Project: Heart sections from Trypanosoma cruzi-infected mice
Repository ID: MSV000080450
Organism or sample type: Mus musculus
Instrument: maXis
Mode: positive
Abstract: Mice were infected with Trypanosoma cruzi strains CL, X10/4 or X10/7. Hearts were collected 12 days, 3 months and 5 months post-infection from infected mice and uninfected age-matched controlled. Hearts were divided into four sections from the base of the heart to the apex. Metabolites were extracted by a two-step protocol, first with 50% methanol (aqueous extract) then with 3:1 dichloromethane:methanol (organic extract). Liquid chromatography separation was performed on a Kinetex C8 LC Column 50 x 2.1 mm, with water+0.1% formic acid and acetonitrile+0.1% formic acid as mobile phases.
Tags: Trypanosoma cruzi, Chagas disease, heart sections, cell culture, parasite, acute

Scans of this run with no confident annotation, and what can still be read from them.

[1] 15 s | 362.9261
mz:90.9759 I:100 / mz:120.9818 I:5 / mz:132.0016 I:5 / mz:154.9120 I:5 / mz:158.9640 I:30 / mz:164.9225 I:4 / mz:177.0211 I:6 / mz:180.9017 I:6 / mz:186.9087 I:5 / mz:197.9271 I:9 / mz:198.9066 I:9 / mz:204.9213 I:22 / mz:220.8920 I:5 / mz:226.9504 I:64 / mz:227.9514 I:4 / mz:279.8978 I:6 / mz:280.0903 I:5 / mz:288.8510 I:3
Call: Reads as inorganic or metal-containing ion.

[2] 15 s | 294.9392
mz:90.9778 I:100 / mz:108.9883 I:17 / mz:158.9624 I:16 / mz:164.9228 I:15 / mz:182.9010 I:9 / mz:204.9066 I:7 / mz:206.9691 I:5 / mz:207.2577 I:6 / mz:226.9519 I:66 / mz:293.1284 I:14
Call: Reads as salt cluster ion (C4O4F6Na3+).

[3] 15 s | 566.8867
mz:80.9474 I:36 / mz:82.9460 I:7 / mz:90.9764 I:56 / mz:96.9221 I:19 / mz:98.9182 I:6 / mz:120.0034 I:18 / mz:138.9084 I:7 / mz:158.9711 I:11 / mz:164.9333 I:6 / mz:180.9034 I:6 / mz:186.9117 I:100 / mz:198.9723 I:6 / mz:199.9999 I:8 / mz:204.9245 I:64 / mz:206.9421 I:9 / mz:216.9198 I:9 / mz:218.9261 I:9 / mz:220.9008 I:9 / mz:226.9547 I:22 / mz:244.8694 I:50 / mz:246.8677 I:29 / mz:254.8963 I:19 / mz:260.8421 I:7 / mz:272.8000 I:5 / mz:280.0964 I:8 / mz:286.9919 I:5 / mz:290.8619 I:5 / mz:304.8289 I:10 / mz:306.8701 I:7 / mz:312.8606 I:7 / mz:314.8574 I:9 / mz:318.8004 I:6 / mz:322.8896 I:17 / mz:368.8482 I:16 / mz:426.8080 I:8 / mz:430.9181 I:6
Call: Reads as inorganic or metal-containing ion. This scan alone may not settle the call.

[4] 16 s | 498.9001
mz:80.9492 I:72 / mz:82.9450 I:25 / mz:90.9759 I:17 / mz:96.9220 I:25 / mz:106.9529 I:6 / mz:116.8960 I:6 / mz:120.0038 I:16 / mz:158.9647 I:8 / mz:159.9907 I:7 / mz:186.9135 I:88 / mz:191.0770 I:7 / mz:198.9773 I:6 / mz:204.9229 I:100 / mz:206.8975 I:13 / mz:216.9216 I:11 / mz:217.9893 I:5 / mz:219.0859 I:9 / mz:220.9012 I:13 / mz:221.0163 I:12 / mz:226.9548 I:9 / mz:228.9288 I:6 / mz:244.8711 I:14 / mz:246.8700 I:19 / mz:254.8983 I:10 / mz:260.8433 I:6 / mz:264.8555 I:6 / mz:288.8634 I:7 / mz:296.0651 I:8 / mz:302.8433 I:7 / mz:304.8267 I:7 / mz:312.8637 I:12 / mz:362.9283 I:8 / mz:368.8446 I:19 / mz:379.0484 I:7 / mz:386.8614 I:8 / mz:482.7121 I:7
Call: Reads as salt cluster ion (C7H3O10F6Na6+). This scan alone may not settle the call.

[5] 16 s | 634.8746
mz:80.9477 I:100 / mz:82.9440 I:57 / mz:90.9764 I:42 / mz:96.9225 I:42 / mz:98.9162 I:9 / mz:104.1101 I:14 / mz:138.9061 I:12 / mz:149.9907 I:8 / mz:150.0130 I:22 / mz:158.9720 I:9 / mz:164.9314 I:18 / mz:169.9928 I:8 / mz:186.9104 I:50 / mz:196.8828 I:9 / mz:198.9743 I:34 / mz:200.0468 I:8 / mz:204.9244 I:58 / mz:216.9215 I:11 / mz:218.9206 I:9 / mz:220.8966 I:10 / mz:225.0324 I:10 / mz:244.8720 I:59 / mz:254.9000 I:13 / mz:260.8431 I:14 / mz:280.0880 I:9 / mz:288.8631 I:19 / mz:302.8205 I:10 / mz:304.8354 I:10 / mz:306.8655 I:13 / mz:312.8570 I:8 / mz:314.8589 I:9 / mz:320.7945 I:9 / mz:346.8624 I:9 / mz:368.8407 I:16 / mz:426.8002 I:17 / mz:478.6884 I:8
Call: Reads as inorganic or metal-containing ion. This scan alone may not settle the call.

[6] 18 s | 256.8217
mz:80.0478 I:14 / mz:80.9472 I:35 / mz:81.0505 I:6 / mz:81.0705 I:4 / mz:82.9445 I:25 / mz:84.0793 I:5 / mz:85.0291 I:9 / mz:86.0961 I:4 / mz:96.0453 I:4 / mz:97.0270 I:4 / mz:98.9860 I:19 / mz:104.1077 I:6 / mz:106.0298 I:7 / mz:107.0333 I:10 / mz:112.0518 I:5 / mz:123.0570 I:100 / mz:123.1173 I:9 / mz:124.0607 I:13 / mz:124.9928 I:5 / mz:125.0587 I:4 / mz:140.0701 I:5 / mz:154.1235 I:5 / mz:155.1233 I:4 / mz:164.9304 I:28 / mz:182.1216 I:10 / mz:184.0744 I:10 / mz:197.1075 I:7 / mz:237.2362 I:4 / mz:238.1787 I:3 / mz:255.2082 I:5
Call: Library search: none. Formula: undetermined.

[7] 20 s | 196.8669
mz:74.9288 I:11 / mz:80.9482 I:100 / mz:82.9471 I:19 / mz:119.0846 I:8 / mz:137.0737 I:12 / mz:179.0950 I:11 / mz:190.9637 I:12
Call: Reads as inorganic or metal-containing ion.

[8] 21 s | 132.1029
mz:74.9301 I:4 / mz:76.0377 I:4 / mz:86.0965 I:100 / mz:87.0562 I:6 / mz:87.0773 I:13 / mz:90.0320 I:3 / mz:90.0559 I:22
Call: [M+H]+ of C6H13NO2; a weak lead is Leucine, CC(C)CC(N)C(=O)O or something close to it.
Candidates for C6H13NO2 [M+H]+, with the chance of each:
Leucine, CC(C)CC(N)C(=O)O, p=54%
Isoleucine, CCC(C)C(N)C(=O)O, p=6%
not listed, p=40%
Assigned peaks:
m/z 90.0559 C3H8NO2+ (loss of C3H6)
m/z 86.0965 C5H12N+ (loss of CH2O2)
